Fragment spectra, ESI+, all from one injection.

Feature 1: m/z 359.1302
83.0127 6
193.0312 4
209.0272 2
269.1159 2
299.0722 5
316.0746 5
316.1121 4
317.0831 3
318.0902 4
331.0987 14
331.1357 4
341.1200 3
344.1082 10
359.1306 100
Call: Mass differences fit H2O to 341.1200, CO to 331.1357, C2H4 to 331.0987, C3H6 to 317.0831. Candidate ion formulas, none certain: C20H23O4S+ (score 0.60, explains 100%); C14H24NaO9+ (score 0.39, explains 93%). If C20H23O4S+: peaks explained: 341.1200 C20H21O3S+, 331.1357 C19H23O3S+, 331.0987 C18H19O4S+, 317.0831 C17H17O4S+, 299.0722 C17H15O3S+, 269.1159 C17H17O3+, 209.0272 C10H9O3S+, 193.0312 C10H9O2S+, 83.0127 C4H3O2+. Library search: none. It comes off at 5.3 min.

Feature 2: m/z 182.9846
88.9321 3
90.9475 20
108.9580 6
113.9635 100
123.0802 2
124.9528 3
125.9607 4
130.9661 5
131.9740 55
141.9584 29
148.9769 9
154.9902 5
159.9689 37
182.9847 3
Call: Probably not a sample metabolite as such: iron adduct ion, FeC5H7N2O2+. It comes off at 5.4 min.

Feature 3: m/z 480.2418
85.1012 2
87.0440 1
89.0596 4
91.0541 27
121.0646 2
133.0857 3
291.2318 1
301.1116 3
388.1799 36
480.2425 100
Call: Candidate ion formulas, none certain: C21H38NO11+ (score 0.83, explains 100%). If C21H38NO11+: main product ions: 388.1799 C14H30NO11+, 301.1116 C10H21O10+, 133.0857 C6H13O3+, 121.0646 C8H9O+, 91.0541 C7H7+, 89.0596 C4H9O2+, 85.1012 C6H13+. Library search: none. It comes off at 5.4 min.

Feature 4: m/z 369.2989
81.0699 81 C6H9+
95.0853 88 C7H11+
107.0855 26 C8H11+
109.1010 61 C8H13+
121.1009 28 C9H13+
123.1168 39 C9H15+
133.1006 23 C10H13+
161.1325 25 C12H17+
219.1013 100
245.2258 55
263.2359 26 C18H31O+
301.1399 48
307.2619 88 C20H35O2+ (loss of C2H6O2)
326.1145 21
Call: Likely formula C22H40O4 ([M+H]+, ion C22H41O4+). It comes off at 5.5 min.
Ranked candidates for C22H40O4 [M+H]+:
2-(2-hydroxyethoxy)ethyl (9Z,12Z)-octadeca-9,12-dienoate, CCCCCC=CCC=CCCCCCCCC(=O)OCCOCCO: 0.43
not listed: 0.57

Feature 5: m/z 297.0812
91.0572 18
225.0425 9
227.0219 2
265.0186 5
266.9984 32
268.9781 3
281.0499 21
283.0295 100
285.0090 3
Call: Probably not a sample metabolite as such: iron adduct ion, FeC10H25O4S+. It comes off at 5.5 min.

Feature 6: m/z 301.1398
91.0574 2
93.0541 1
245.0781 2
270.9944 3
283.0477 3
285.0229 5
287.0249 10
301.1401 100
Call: Best ion formula, uncertain: C16H22NaO4+. A better scan would help confirm this. It comes off at 5.5 min.

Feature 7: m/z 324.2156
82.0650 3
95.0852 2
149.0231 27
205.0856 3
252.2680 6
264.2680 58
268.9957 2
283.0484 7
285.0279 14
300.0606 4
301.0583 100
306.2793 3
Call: Composition C18H30NO4+; not identified further. A better scan would help confirm this. Much of the strong signal is not assigned to this ion. It comes off at 5.5 min.

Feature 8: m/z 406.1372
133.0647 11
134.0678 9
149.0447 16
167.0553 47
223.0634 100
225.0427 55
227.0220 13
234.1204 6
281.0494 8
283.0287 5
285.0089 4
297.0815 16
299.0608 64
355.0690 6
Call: Likely siloxane background ion. It comes off at 5.5 min.

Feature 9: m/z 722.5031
85.1011 20 C6H13+
87.0439 26 C4H7O2+
89.0596 100 C4H9O2+
121.0645 15 C8H9O+
131.0699 9 C6H11O3+
133.0856 67 C6H13O3+
147.0801 13 C10H11O+
163.1115 5 C11H15O+
165.0908 9 C10H13O2+
175.0964 5 C8H15O4+
177.1121 17 C8H17O4+
247.2050 25 C17H27O+
291.2309 32 C19H31O2+
705.4753 5 C37H69O12+ (loss of NH3)
Call: [M+NH4]+ of C37H68O12; a weak lead is CCCCCCCCCc1ccc(OCCOCCOCCOCCOCCOCCOCCOCCOCCOCCOCCO)cc1 or something close to it. Class: Phenol ethers. It comes off at 5.5 min.
Ranked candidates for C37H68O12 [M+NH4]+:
CCCCCCCCCc1ccc(OCCOCCOCCOCCOCCOCCOCCOCCOCCOCCOCCO)cc1: 0.37
CCCCCCC(C)(C)c1ccc(OCCOCCOCCOCCOCCOCCOCCOCCOCCOCCOCCO)cc1: 0.11
CCC(C)CCC(CC)c1ccc(OCCOCCOCCOCCOCCOCCOCCOCCOCCOCCOCCO)cc1: 0.06
not listed: 0.46

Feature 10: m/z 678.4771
85.1011 19 C6H13+
87.0440 21 C4H7O2+
89.0596 100 C4H9O2+
121.0645 16 C8H9O+
131.0700 8 C6H11O3+
133.0856 65 C6H13O3+
147.0800 10 C10H11O+
149.0959 5 C10H13O+
165.0906 10 C10H13O2+
177.1119 18 C8H17O4+
247.2052 25 C17H27O+
291.2309 33 C19H31O2+
335.2570 6 C21H35O3+
661.4526 8 C35H65O11+ (loss of NH3)
Call: [M+NH4]+ of C35H64O11; a weak lead is CCCCCCCCCc1ccc(OCCOCCOCCOCCOCCOCCOCCOCCOCCOCCO)cc1 or something close to it. Class: Phenol ethers. It comes off at 5.5 min.
Ranked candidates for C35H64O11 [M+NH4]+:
CCCCCCCCCc1ccc(OCCOCCOCCOCCOCCOCCOCCOCCOCCOCCO)cc1: 0.18
CCCCCCC(C)(C)c1ccc(OCCOCCOCCOCCOCCOCCOCCOCCOCCOCCO)cc1: 0.14
CC(C)CC(C)CC(C)c1ccc(OCCOCCOCCOCCOCCOCCOCCOCCOCCOCCO)cc1: 0.06
not listed: 0.62

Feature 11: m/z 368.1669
160.0756 1 C10H10NO+
177.0367 1
194.0629 2 C10H12NOS+
203.0392 1
218.0631 11 C12H12NOS+
219.0709 4 C12H13NOS+•
292.1324 1 C19H18NO2+ (loss of C3H8S)
310.0886 2 C18H16NO2S+ (loss of C4H10)
320.1637 1 C21H22NO2+ (loss of CH4S)
325.1123 20 C19H19NO2S+•
335.1871 3 C22H25NO2+•
338.1202 1 C20H20NO2S+ (loss of C2H6)
353.1437 7 C21H23NO2S+•
368.1671 100 precursor
Call: Likely formula C22H25NO2S ([M+H]+, ion C22H26NO2S+). It comes off at 5.6 min.

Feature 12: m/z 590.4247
85.1011 19 C6H13+
87.0440 16 C4H7O2+
89.0596 100
121.0646 29 C8H9O+
133.0857 75
147.0801 13 C10H11O+
165.0908 21 C10H13O2+
177.1119 22
209.1169 8 C12H17O3+
247.2053 29 C17H27O+
291.2311 48 C19H31O2+
335.2574 8
447.2576 9 C22H39O9+
573.3992 15 C31H57O9+ (loss of NH3)
Call: [M+NH4]+ of C31H56O9; a weak lead is CCCCCCCCCc1ccc(OCCOCCOCCOCCOCCOCCOCCOCCO)cc1 or something close to it. It comes off at 5.6 min.
Ranked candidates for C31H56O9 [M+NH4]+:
CCCCCCCCCc1ccc(OCCOCCOCCOCCOCCOCCOCCOCCO)cc1: 0.30
CCCCCCC(C)(C)c1ccc(OCCOCCOCCOCCOCCOCCOCCOCCO)cc1: 0.20
not listed: 0.50

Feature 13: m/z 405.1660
83.0491 25 C5H7O+
133.0645 100 C9H9O+
233.1169 38 C14H17O3+
405.1664 40 precursor
Call: Best ion formula, uncertain: C23H26NaO5+. A better scan would help confirm this. It comes off at 5.6 min.
Ranked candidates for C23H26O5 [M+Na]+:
COc1ccc(C2CC(=O)c3c(OC)cc(OC)c(CC=C(C)C)c3O2)cc1: 0.13
not listed: 0.87

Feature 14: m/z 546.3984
85.1011 23 C6H13+
87.0439 11 C4H7O2+
89.0596 100
121.0645 42 C8H9O+
133.0856 75
147.0802 14 C10H11O+
165.0906 29 C10H13O2+
177.1119 19
209.1169 12 C12H17O3+
247.2051 28 C17H27O+
291.2310 41 C19H31O2+
335.2576 9
403.2322 20 C20H35O8+
529.3724 21 C29H53O8+ (loss of NH3)
Call: [M+NH4]+ of C29H52O8; a weak lead is CCCCCCCCCc1ccc(OCCOCCOCCOCCOCCOCCOCCO)cc1 or something close to it. It comes off at 5.6 min.
Ranked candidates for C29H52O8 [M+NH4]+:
CCCCCCCCCc1ccc(OCCOCCOCCOCCOCCOCCOCCO)cc1: 0.22
CCCCCCC(C)(C)c1ccc(OCCOCCOCCOCCOCCOCCOCCO)cc1: 0.18
not listed: 0.60

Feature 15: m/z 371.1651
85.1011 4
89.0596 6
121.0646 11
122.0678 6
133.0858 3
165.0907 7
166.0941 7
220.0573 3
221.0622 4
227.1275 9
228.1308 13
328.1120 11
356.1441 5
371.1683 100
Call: Low-mass fragments fit 133.0858 C6H13O3+, 121.0646 C8H9O+, 89.0596 C4H9O2+, 85.1011 C6H13+. Possible markers: 133.0858 (polyethylene glycol unit), 89.0596 (polyethylene glycol unit). No confident formula. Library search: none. It comes off at 5.6 min.

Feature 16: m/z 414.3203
85.1011 20 C6H13+
89.0595 48
93.0697 7 C7H9+
119.0853 6 C9H11+
121.0645 66 C8H9O+
133.0645 23 C9H9O+
133.0856 25
147.0802 6 C10H11O+
165.0907 44 C10H13O2+
177.1118 6
209.1167 12 C12H17O3+
247.1324 7
271.1532 100 C14H23O5+
397.2937 9 C23H41O5+ (loss of NH3)
Call: Likely formula C23H40O5 ([M+NH4]+, ion C23H44NO5+). It comes off at 5.6 min.
Ranked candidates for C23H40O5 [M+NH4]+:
CCCCCCC(C)(C)c1ccc(OCCOCCOCCOCCO)cc1: 0.30
not listed: 0.70

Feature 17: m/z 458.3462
85.1011 25 C6H13+
89.0596 84
93.0697 8 C7H9+
119.0853 14 C9H11+
121.0645 77 C8H9O+
133.0856 66
147.0802 11 C10H11O+
165.0907 53 C10H13O2+
177.1118 12
209.1168 25 C12H17O3+
247.2050 18 C17H27O+
291.2309 21
315.1794 100 C16H27O6+
441.3201 25 C25H45O6+ (loss of NH3)
Call: [M+NH4]+ of C25H44O6; a weak lead is CCCCCCCCCc1ccc(OCCOCCOCCOCCOCCO)cc1 or something close to it. It comes off at 5.6 min.
Ranked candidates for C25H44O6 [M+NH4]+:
CCCCCCC(C)(C)c1ccc(OCCOCCOCCOCCOCCO)cc1: 0.28
CCCCCCCCCc1ccc(OCCOCCOCCOCCOCCO)cc1: 0.14
not listed: 0.58

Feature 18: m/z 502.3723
85.1011 21 C6H13+
89.0596 100
119.0853 10 C9H11+
121.0645 57 C8H9O+
133.0856 63
147.0801 16 C10H11O+
149.0960 10 C10H13O+
165.0908 41 C10H13O2+
177.1118 19
209.1171 12 C12H17O3+
247.2052 23 C17H27O+
291.2309 39
359.2059 44 C18H31O7+
485.3466 26 C27H49O7+ (loss of NH3)
Call: [M+NH4]+ of C27H48O7; a weak lead is CCCCCCCCCc1ccc(OCCOCCOCCOCCOCCOCCO)cc1 or something close to it. It comes off at 5.6 min.
Ranked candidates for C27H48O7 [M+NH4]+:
CCCCCCC(C)(C)c1ccc(OCCOCCOCCOCCOCCOCCO)cc1: 0.21
CCCCCCCCCc1ccc(OCCOCCOCCOCCOCCOCCO)cc1: 0.14
not listed: 0.65

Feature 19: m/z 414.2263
85.1011 6 C6H13+
89.0596 19
97.0646 36 C6H9O+
119.0853 43 C9H11+
121.0645 27 C8H9O+
133.0645 100 C9H9O+
133.0854 10
165.0908 17 C10H13O2+
209.1167 5 C12H17O3+
247.1323 52 C15H19O3+
271.1533 40 C14H23O5+
291.2308 4
369.2058 4
397.2939 5
Call: Likely formula C24H28O5 ([M+NH4]+, ion C24H32NO5+). Class: Benzene and substituted derivatives. It comes off at 5.7 min.

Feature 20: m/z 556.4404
87.0439 4
89.0596 100 C4H9O2+
133.0856 76 C6H13O3+
177.1117 24 C8H17O4+
221.1375 4
283.1741 5 C12H27O7+
327.2003 4 C14H31O8+
371.2269 36 C16H35O9+
Call: Likely Octaethylene glycol monododecyl ether, CCCCCCCCCCCCOCCOCCOCCOCCOCCOCCOCCOCCO or a close isomer (C28H58O9, [M+NH4]+). Class: Organooxygen compounds. It comes off at 5.7 min.
Ranked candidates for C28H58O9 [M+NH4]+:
Octaethylene glycol monododecyl ether, CCCCCCCCCCCCOCCOCCOCCOCCOCCOCCOCCOCCO: 0.75
not listed: 0.25

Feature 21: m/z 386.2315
81.0701 4
83.0852 5 C6H11+
95.0854 5 C7H11+
107.0856 5 C8H11+
119.0854 100 C9H11+
121.1009 12 C9H13+
122.1045 4
135.0800 11 C9H11O+
135.1165 4 C10H15+
136.1199 4
234.2294 10
235.1329 3
324.2614 12
369.2068 4 C23H29O4+ (loss of NH3)
Call: Likely formula C23H28O4 ([M+NH4]+, ion C23H32NO4+). It comes off at 5.7 min.
Ranked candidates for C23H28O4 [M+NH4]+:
Cc1cc(C)cc(C2OCC3(CO2)COC(c2cc(C)cc(C)c2)OC3)c1: 0.13
Cc1ccc(C2OCC3(CO2)COC(c2ccc(C)cc2C)OC3)c(C)c1: 0.08
Cc1ccc(C)c(C2OCC3(CO2)COC(c2cc(C)ccc2C)OC3)c1: 0.07
Cc1ccc(C2OCC3(CO2)COC(c2ccc(C)c(C)c2)OC3)cc1C (in silico): 0.06
CCc1ccc(C2OCC3(CO2)COC(c2ccc(CC)cc2)OC3)cc1 (in silico): 0.04
not listed: 0.62

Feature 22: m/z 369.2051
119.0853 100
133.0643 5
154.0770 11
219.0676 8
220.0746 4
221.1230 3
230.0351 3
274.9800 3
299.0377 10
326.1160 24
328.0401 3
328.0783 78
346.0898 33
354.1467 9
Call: Best ion formula, uncertain: C23H29O4+. A better scan would help confirm this. It comes off at 5.7 min.

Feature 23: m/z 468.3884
89.0595 100
107.0700 3
133.0856 71
177.1120 25
195.1228 3
239.1487 3
283.1741 72 C12H27O7+
311.2911 2
Call: Likely formula C24H50O7 ([M+NH4]+, ion C24H54NO7+). It comes off at 5.7 min.
Ranked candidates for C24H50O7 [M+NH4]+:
Hexaethylene glycol monododecyl ether, CCCCCCCCCCCCOCCOCCOCCOCCOCCOCCO: 0.38
CCCCCCCCCCC(C)OCCOCCOCCOCCOCCOCCO (in silico): 0.05
not listed: 0.57

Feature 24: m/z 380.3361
89.0596 74
107.0701 7 C4H11O3+
133.0856 42
151.0963 7 C6H15O4+
177.1121 9
195.1223 100 C8H19O5+
Call: [M+NH4]+ of C20H42O5; a weak lead is 3,6,9,12-Tetraoxatetracosan-1-ol, CCCCCCCCCCCCOCCOCCOCCOCCO or something close to it. Class: Organooxygen compounds. It comes off at 5.7 min.
Ranked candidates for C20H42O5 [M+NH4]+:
3,6,9,12-Tetraoxatetracosan-1-ol, CCCCCCCCCCCCOCCOCCOCCOCCO: 0.69
2-[2-[2-(2-dodecan-2-yloxyethoxy)ethoxy]ethoxy]ethanol, CCCCCCCCCCC(C)OCCOCCOCCOCCO: 0.09
2-[2-[2-(2-dodecan-3-yloxyethoxy)ethoxy]ethoxy]ethanol, CCCCCCCCCC(CC)OCCOCCOCCOCCO: 0.06
not listed: 0.16

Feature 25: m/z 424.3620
80.9476 8
89.0595 100
90.9763 9
133.0857 75
239.1484 63 C10H23O6+
369.7009 5
389.3018 5
Call: Likely Laureth-5, CCCCCCCCCCCCOCCOCCOCCOCCOCCO or a close isomer (C22H46O6, [M+NH4]+). It comes off at 5.7 min.
Ranked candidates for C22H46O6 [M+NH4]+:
Laureth-5, CCCCCCCCCCCCOCCOCCOCCOCCOCCO: 0.48
CCCCCCCCCCC(C)OCCOCCOCCOCCOCCO: 0.17
CCCCCCCCCC(CC)OCCOCCOCCOCCOCCO: 0.09
CCCCCCCC(CCCC)OCCOCCOCCOCCOCCO: 0.04
not listed: 0.22

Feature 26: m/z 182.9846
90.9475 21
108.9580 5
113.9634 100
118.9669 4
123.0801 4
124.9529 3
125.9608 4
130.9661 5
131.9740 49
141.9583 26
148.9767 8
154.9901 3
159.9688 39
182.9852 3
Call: Likely inorganic or metal-containing ion. It comes off at 5.7 min.

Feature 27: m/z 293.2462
81.0700 14 C6H9+
95.0852 22 C7H11+
109.1010 14 C8H13+
119.0854 10 C9H11+
123.1165 9 C9H15+
135.1162 12 C10H15+
149.0231 100
161.1320 10 C12H17+
175.1478 9 C13H19+
201.1638 19
231.2107 8 C17H27+ (loss of C2H6O2)
257.2256 73 C19H29+ (loss of 2 H2O)
275.2364 30 C19H31O+ (loss of H2O)
293.2491 12 precursor
Call: Likely formula C19H32O2 ([M+H]+, ion C19H33O2+). It comes off at 5.8 min.

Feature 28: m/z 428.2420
85.1010 6 C6H13+
89.0596 9
99.0441 7 C5H7O2+
107.0852 3
121.0643 18 C8H9O+
133.0645 100 C9H9O+
133.0855 7
151.0754 17 C9H11O2+
153.0903 3
165.0907 13 C10H13O2+
249.1115 62 C14H17O4+
271.1537 24 C14H23O5+
309.1828 3
343.2239 3
Call: Best ion formula, uncertain: C25H34NO5+. It comes off at 5.8 min.

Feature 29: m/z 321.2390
81.0701 3 C6H9+
89.0235 3 C3H5O3+
89.0598 3
91.0633 3
95.0853 8 C7H11+
107.0849 3 C8H11+
109.1009 8 C8H13+
119.0854 11 C9H11+
121.1007 4 C9H13+
123.1166 4 C9H15+
204.0945 3
219.1165 16
303.2677 2
321.2412 100 precursor
Call: Best ion formula, uncertain: C18H34NaO3+. A better scan would help confirm this. It comes off at 5.8 min.

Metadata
Organism or sample type: Homo sapiens
Mass spectrometer: Q Exactive
Sample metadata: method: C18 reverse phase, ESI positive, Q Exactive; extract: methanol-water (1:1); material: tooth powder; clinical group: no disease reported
Dataset: phase2 1000 teeth
